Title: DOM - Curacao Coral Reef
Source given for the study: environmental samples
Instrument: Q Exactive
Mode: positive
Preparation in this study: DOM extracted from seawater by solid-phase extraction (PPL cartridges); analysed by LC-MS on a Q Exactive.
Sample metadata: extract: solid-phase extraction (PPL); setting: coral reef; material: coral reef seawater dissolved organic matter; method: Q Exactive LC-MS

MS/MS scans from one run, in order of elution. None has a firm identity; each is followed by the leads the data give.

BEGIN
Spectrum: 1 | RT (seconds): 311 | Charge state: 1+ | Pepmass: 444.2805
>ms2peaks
101.0598   100.0 C5H9O2+
89.0598   67.9 C4H9O2+
133.0859   49.1 C6H13O3+
113.0597   19.9 C6H9O2+
87.0441   14.8 C4H7O2+
409.1479   12.3
395.2264   11.3 C18H35O9+ (CH7NO lost)
177.1121   10.9 C8H17O4+
391.1342   8.6
363.1444   8.2
377.1233   7.7
349.1286   6.7
331.1179   6.6
345.1335   6.4
117.0547   6.4 C5H9O3+
303.1233   5.4
391.1851   5.1
381.1555   4.8
END
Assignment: Tentatively CCOC(=O)CCOCCOCCOCCOCCOCCOCCOCCO or a related isomer (C19H38O10, [M+NH4]+). (p = 0.51).
Ranked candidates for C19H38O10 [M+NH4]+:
- CCOC(=O)CCOCCOCCOCCOCCOCCOCCOCCO (0.22)
- COCCOCCOCCOCCOCCOCCOCCOCCC(=O)OC (0.03)
- none of these (0.75)

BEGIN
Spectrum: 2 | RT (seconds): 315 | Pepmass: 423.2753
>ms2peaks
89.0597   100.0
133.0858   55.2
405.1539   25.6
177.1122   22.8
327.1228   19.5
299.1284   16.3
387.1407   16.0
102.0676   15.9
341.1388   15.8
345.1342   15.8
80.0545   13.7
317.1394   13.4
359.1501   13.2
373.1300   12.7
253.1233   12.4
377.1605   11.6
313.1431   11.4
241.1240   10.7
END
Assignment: Small ions: 133.0858 C6H13O3+, 89.0597 C4H9O2+. Commonly read as 133.0858 (polyethylene glycol unit), 89.0597 (polyethylene glycol unit), though other structures fit.

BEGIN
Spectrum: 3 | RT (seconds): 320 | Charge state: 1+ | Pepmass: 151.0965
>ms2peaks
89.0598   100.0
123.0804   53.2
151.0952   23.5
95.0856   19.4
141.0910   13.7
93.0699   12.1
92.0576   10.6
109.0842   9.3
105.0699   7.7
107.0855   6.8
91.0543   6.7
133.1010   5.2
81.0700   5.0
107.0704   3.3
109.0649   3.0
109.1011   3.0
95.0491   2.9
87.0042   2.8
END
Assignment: [M+H]+ of C6H14O4, probably Triethylene glycol, OCCOCCOCCO.

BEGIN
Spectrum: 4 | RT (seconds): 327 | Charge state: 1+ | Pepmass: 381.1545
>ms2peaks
164.0706   100.0
196.0967   75.7
381.1558   50.1 C19H25O8+ precursor
257.1179   23.3 C16H17O3+
303.1233   21.7 C17H19O5+ (C2H6O3 lost)
363.1422   21.3
349.1368   21.0
285.1126   20.6 C17H17O4+ (C2H8O4 lost)
317.1390   19.1 C18H21O5+ (CH2O2 + H2O lost)
215.1066   18.2 C14H15O2+
345.1332   17.6 C19H21O6+ (2 H2O lost)
271.1334   16.2 C17H19O3+
275.1276   16.2 C16H19O4+
136.0756   16.0
229.1218   15.9 C15H17O2+
331.1200   15.7
289.1440   15.3 C17H21O4+ (C2H4O4 lost)
335.1492   14.7 C18H23O6+ (CH2O2 lost)
END
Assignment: C19H25O8+; most likely C19H24O8 as [M+H]+. No structure assigned. (p = 0.88)

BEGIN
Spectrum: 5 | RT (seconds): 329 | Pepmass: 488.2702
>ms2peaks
117.0546   100.0 C5H9O3+
89.0597   32.6 C4H9O2+
133.0859   19.0 C6H13O3+
103.0753   11.1 C5H11O2+
161.0808   11.0 C7H13O4+
147.1014   8.2 C7H15O3+
131.0702   5.4 C6H11O3+
87.0441   4.4 C4H7O2+
488.2692   3.8 C20H42NO12+ precursor
191.1276   3.6
101.0597   3.6
177.1121   3.3
END
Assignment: C20H42NO12+; most likely C20H38O12 as [M+NH4]+. No structure assigned. Class: Carboxylic acids and derivatives. (p = 0.97).
Ranked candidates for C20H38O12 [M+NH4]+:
- O=C(O)CCOCCOCCOCCOCCOCCOCCOCCOCCC(=O)O (0.30)
- COC(=O)COCCOCCOCCOCCOCCOCCOCCOCC(=O)OC (0.30)
- none of these (0.40)

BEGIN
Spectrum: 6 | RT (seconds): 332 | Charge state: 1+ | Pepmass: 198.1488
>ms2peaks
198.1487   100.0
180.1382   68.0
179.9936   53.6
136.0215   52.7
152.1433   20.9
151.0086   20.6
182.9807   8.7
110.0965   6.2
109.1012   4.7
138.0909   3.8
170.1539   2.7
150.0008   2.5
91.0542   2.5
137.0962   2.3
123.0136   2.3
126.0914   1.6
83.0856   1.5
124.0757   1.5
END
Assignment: Composition C11H20NO2+; not identified further.

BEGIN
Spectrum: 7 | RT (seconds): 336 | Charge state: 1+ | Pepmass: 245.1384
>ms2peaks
83.0857   100.0 C6H11+
111.0804   83.3 C7H11O+
175.0965   52.6 C8H15O4+ (C4H6O lost)
157.0861   47.9 C8H13O3+ (C4H8O2 lost)
245.1378   44.2 C12H21O5+ precursor
189.1121   44.1 C9H17O4+ (C3H4O lost)
139.0754   32.6 C8H11O2+
93.0699   13.9 C7H9+
143.1066   10.3 C8H15O2+
121.0648   9.9 C8H9O+
95.0856   9.2 C7H11+
129.0910   9.0 C7H13O2+
79.0544   7.3 C6H7+
170.1173   6.5
125.0962   6.5 C8H13O+
97.0648   6.1 C6H9O+
149.0962   6.0 C10H13O+ (C2H8O4 lost)
107.0854   5.4 C8H11+
END
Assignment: C12H21O5+; most likely C12H20O5 as [M+H]+. No structure assigned. (p = 0.85)

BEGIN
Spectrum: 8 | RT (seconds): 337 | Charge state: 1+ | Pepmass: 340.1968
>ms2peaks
117.0546   100.0 C5H9O3+
101.0597   86.1 C5H9O2+
163.1328   45.4 C8H19O3+
85.0285   39.9 C4H5O2+
89.0597   22.5 C4H9O2+
107.0702   17.3 C4H11O3+
87.0441   10.9 C4H7O2+
111.0440   9.4 C6H7O2+
161.0809   9.3 C7H13O4+
101.0961   6.3 C6H13O+
145.1222   6.1 C8H17O2+
305.1379   4.9
323.1489   4.7
131.0702   4.5 C6H11O3+
99.0440   3.9
83.0493   3.6
101.0233   3.5
143.0339   3.4
END
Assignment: C14H30NO8+; most likely C14H26O8 as [M+NH4]+. No structure assigned. (p = 0.88).
Ranked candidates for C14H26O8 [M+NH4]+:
- COC(=O)COCCOCCOCCOCCOCC(C)=O (in silico) (0.13)
- COC(=O)CCOCCOCCOCCOCCC(=O)OC (0.03)
- O=CCCOCCOCCOCCOCCOCCC(=O)O (0.03)
- none of these (0.81)

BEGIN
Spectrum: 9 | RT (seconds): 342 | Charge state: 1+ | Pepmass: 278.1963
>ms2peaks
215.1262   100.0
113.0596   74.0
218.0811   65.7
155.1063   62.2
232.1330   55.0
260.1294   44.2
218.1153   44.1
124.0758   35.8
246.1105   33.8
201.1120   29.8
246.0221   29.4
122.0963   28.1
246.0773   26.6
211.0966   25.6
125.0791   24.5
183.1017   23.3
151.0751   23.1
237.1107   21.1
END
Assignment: Tentative composition C13H28NO5+. This spectrum alone may not be enough to confirm it.

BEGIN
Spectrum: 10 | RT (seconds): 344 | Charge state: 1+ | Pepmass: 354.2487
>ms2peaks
207.1589   100.0 C10H23O4+
89.0597   70.1 C4H9O2+
151.0964   33.2 C6H15O4+
248.0915   29.7
133.0858   27.7 C6H13O3+
280.1178   20.5
294.1694   20.5
163.1328   16.9 C8H19O3+
319.1538   15.0
145.1222   13.9 C8H17O2+
113.0596   12.2 C6H9O2+
99.0804   12.1 C6H11O+
88.0393   10.2 C3H6NO2+
157.0858   9.6 C8H13O3+
220.0965   9.5
95.0855   9.2 C7H11+
101.0960   9.2 C6H13O+
337.1644   8.5
END
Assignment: Tentative composition C16H36NO7+. (p = 0.57)

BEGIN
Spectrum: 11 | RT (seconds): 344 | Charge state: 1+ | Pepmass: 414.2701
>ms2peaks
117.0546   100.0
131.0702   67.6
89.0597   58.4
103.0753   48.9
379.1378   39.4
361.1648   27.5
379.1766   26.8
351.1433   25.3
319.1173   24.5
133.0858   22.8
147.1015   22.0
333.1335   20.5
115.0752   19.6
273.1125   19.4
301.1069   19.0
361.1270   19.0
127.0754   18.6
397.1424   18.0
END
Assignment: Tentative composition C18H40NO9+. This spectrum alone may not be enough to confirm it. Some main peaks are unassigned, so the spectrum may be mixed.

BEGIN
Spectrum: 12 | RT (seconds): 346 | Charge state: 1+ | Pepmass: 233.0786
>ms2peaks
233.0786   100.0 C11H14NaO4+ precursor
151.0753   26.2 C9H11O2+ (C2H3NaO2 lost)
111.0440   17.4 C6H7O2+
117.0909   14.0
161.0809   12.6 C7H13O4+ (C4HNa lost)
115.0754   12.5 C6H11O2+
123.0803   12.4 C8H11O+
143.0703   11.4 C7H11O3+ (C4H3NaO lost)
75.0443   7.0 C3H7O2+
137.0959   6.8 C9H13O+ (C2HNaO3 lost)
119.0854   6.8 C9H11+
129.0546   6.7 C6H9O3+
95.0855   6.6 C7H11+
105.0699   5.8 C8H9+
173.0959   4.6
145.1011   4.4
183.1016   4.4
205.0428   4.2
END
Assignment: C11H14NaO4+; most likely C11H14O4 as [M+Na]+. No structure assigned. (p = 0.76)

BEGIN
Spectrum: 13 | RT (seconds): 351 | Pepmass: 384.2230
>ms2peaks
89.0598   100.0 C4H9O2+
207.1590   92.6 C10H23O4+
101.0597   58.3 C5H9O2+
117.0546   56.7 C5H9O3+
87.0441   54.4 C4H7O2+
349.1652   49.2
133.0859   46.9 C6H13O3+
349.1276   39.3
151.0964   34.4 C6H15O4+
303.1589   32.1
367.1755   29.2
331.1541   29.2
367.1381   24.8
289.1437   18.8
321.1331   18.3
303.1227   17.0
285.1485   16.2
289.1071   15.8
END
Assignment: C16H34NO9+; most likely C16H30O9 as [M+NH4]+. No structure assigned. This scan alone may not settle the call. (p = 0.88).
Ranked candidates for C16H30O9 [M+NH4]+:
- CCOC(=O)CCOCCOCCOCCOCCOCC(=O)OC (0.08)
- COC(=O)COCCOCCOCCOCCOCCOCC(C)=O (in silico) (0.04)
- none of these (0.88)

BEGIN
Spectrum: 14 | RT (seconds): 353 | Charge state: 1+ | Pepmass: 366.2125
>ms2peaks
173.1172   100.0 C9H17O3+
95.0855   61.5 C7H11+
159.1016   61.1 C8H15O3+
285.1325   54.6 C14H21O6+ (C2H11NO2 lost)
141.0908   41.4 C8H13O2+
129.0546   37.9 C6H9O3+
83.0493   35.7 C5H7O+
317.1604   34.6 C15H25O7+ (CH7NO lost)
127.0389   28.9 C6H7O3+
349.1647   27.6
299.1496   24.7 C15H23O6+ (CH9NO2 lost)
111.0440   24.6 C6H7O2+
165.0910   22.8 C10H13O2+
331.1540   21.0
189.1118   19.1 C9H17O4+
81.0336   18.6 C5H5O+
97.0285   18.3 C5H5O2+
173.0444   16.5 C7H9O5+
END
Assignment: Tentative composition C16H32NO8+. (p = 0.79)

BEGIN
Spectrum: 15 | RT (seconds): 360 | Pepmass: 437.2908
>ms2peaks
89.0598   100.0
133.0859   55.5
99.0804   16.1 C6H11O+
177.1124   15.2
87.0441   14.4 C4H7O2+
81.0699   6.9 C6H9+
419.1682   5.2
313.1434   4.8
131.0707   4.4 C6H11O3+
341.1392   4.2
295.1330   4.0
327.1949   3.9
359.1496   3.8
253.1231   3.8
373.1683   3.5
405.1605   3.5
299.1287   3.5
285.1483   3.4
END
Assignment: Tentative composition C25H41O6+. (p = 0.66)
